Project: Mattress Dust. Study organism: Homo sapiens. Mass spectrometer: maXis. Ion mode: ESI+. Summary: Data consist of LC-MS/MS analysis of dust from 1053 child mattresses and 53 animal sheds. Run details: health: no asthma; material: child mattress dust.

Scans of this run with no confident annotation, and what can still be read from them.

{"spectrum_id": 1, "prec_mz": 728.5883, "rt_seconds": 691, "mz_values": [117.091, 127.149, 133.086, 134.090, 155.178, 169.193, 175.096, 177.112, 178.114, 183.211, 197.223, 221.137, 253.286, 265.161, 283.176, 297.314, 309.186, 327.205, 341.340, 342.343, 353.216, 385.367, 386.367, 459.279, 711.563, 712.561, 725.478, 728.585], "intensity_values": [0.14, 0.09, 1.00, 0.10, 0.11, 0.08, 0.07, 0.69, 0.10, 0.08, 0.07, 0.18, 0.10, 0.13, 0.07, 0.10, 0.08, 0.08, 0.22, 0.08, 0.09, 0.24, 0.12, 0.18, 0.39, 0.14, 0.09, 0.59], "annotation": ["C6H13O2+", "C9H19+", "", "", "C11H23+", "C12H25+", "C8H15O4+", "", "", "C13H27+", "", "", "C18H37+", "C19H21O+", "C12H27O7+", "C20H41O+", "C21H25O2+", "", "C22H45O2+", "", "C16H33O8+", "C24H49O3+", "", "C20H43O11+", "C38H79O11+ (loss of NH3)", "C37H78NO11+ (loss of CH4)", "", "C38H82NO11+ (precursor)"]}
[M+NH4]+ of C38H78O11; a weak lead is CCCCCCCCCCCCCCCCCCOCCOCCOCCOCCOCCOCCOCCOCCOCCOCCO or something close to it. Likely class: Organooxygen compounds. Estimated probability 0.52.
Ranked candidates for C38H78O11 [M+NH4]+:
CCCCCCCCCCCCCCCCCCOCCOCCOCCOCCOCCOCCOCCOCCOCCOCCO (38%)
not listed (62%)

{"spectrum_id": 2, "prec_mz": 640.5346, "rt_seconds": 692, "mz_values": [111.118, 117.090, 125.134, 127.146, 133.086, 134.087, 141.163, 169.194, 177.111, 178.115, 221.138, 227.199, 239.149, 253.289, 265.165, 283.174, 283.261, 311.293, 327.202, 341.340, 342.343, 371.226, 372.229, 385.367, 623.508, 624.507, 625.513, 640.536], "intensity_values": [0.11, 0.11, 0.06, 0.06, 1.00, 0.21, 0.07, 0.10, 0.77, 0.06, 0.20, 0.07, 0.06, 0.09, 0.11, 0.07, 0.23, 0.39, 0.15, 0.26, 0.09, 0.28, 0.11, 0.15, 0.43, 0.19, 0.07, 0.20], "annotation": ["C8H15+", "C6H13O2+", "C9H17+", "C9H19+", "", "", "C10H21+", "C12H25+", "", "", "", "C14H27O2+", "C10H23O6+", "C18H37+", "C12H25O6+", "C12H27O7+", "C18H35O2+", "C20H39O2+", "C14H31O8+", "C22H45O2+", "", "C16H35O9+", "", "", "C34H71O9+ (loss of NH3)", "C33H70NO9+ (loss of CH4)", "", "C34H74NO9+ (precursor)"]}
[M+NH4]+ of C34H70O9; a weak lead is CCCCCCCCCCCCCCCCCCOCCOCCOCCOCCOCCOCCOCCOCCO or something close to it. Estimated probability 0.51.
Ranked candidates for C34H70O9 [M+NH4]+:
CCCCCCCCCCCCCCCCCCOCCOCCOCCOCCOCCOCCOCCOCCO (51%)
not listed (49%)

{"spectrum_id": 3, "prec_mz": 596.5076, "rt_seconds": 694, "mz_values": [113.132, 117.091, 127.148, 131.070, 133.086, 134.089, 155.178, 169.195, 177.111, 178.114, 183.211, 195.122, 197.222, 211.245, 221.138, 239.147, 253.284, 265.162, 283.173, 297.311, 327.199, 328.207, 341.338, 385.368, 535.456, 579.484, 580.482, 596.509], "intensity_values": [0.05, 0.06, 0.05, 0.06, 1.00, 0.08, 0.08, 0.07, 0.65, 0.07, 0.07, 0.07, 0.05, 0.05, 0.20, 0.13, 0.06, 0.06, 0.13, 0.13, 0.33, 0.07, 0.13, 0.07, 0.05, 0.32, 0.13, 0.10], "annotation": ["C8H17+", "C6H13O2+", "C9H19+", "C6H11O3+", "", "", "C11H23+", "C12H25+", "", "", "C13H27+", "C8H19O5+", "", "", "", "C10H23O6+", "", "", "C12H27O7+", "", "C14H31O8+", "", "", "", "C30H63O7+ (loss of C2H7NO)", "C32H67O8+ (loss of NH3)", "C31H66NO8+ (loss of CH4)", "C32H70NO8+ (precursor)"]}
[M+NH4]+ of C32H66O8; a weak lead is CCCCCCCCCCCCCCCCCCOCCOCCOCCOCCOCCOCCOCCO or something close to it. Likely class: Organooxygen compounds. Estimated probability 0.52.
Ranked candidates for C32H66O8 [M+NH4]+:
CCCCCCCCCCCCCCCCCCOCCOCCOCCOCCOCCOCCOCCO (52%)
not listed (48%)

{"spectrum_id": 4, "prec_mz": 666.6370, "rt_seconds": 695, "mz_values": [311.293, 312.296, 313.301, 666.637], "intensity_values": [1.00, 0.26, 0.04, 0.24], "annotation": ["C20H39O2+", "", "", "C42H84NO4+ (precursor)"]}
Best ion formula, uncertain: C42H84NO4+. Estimated probability 0.64.
Ranked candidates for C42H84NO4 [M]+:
dimethylbis[2-(octadecanoyloxy)ethyl]azanium, CCCCCCCCCCCCCCCCCC(=O)OCC[N+](C)(C)CCOC(=O)CCCCCCCCCCCCCCCCC (30%)
not listed (70%)

{"spectrum_id": 5, "prec_mz": 666.6382, "rt_seconds": 703, "mz_values": [309.279, 311.294, 312.297, 663.422, 664.426, 666.637], "intensity_values": [0.04, 1.00, 0.22, 0.04, 0.06, 0.32], "annotation": ["C20H37O2+", "C20H39O2+", "", "", "", "C42H84NO4+ (precursor)"]}
Best ion formula, uncertain: C42H84NO4+. Estimated probability 0.64.
Ranked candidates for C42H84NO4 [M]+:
dimethylbis[2-(octadecanoyloxy)ethyl]azanium, CCCCCCCCCCCCCCCCCC(=O)OCC[N+](C)(C)CCOC(=O)CCCCCCCCCCCCCCCCC (30%)
not listed (70%)

{"spectrum_id": 6, "prec_mz": 666.6381, "rt_seconds": 704, "mz_values": [309.280, 311.293, 312.297, 313.299, 666.638], "intensity_values": [0.04, 1.00, 0.24, 0.05, 0.32], "annotation": ["C20H37O2+", "C20H39O2+", "", "", "C42H84NO4+ (precursor)"]}
Best ion formula, uncertain: C42H84NO4+. Estimated probability 0.64.
Ranked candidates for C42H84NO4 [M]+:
dimethylbis[2-(octadecanoyloxy)ethyl]azanium, CCCCCCCCCCCCCCCCCC(=O)OCC[N+](C)(C)CCOC(=O)CCCCCCCCCCCCCCCCC (30%)
not listed (70%)

{"spectrum_id": 7, "prec_mz": 666.6376, "rt_seconds": 706, "mz_values": [311.294, 312.296, 313.302, 666.638], "intensity_values": [1.00, 0.22, 0.05, 0.23], "annotation": ["C20H39O2+", "", "", "C42H84NO4+ (precursor)"]}
Best ion formula, uncertain: C42H84NO4+. Estimated probability 0.64.
Ranked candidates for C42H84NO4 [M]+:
dimethylbis[2-(octadecanoyloxy)ethyl]azanium, CCCCCCCCCCCCCCCCCC(=O)OCC[N+](C)(C)CCOC(=O)CCCCCCCCCCCCCCCCC (30%)
not listed (70%)

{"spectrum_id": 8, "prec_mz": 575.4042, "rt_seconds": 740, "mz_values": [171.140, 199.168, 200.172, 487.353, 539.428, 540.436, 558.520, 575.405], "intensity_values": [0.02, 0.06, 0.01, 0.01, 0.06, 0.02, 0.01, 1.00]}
Neutral losses: HCl to 539.428. Small ions: 171.140 C10H19O2+.
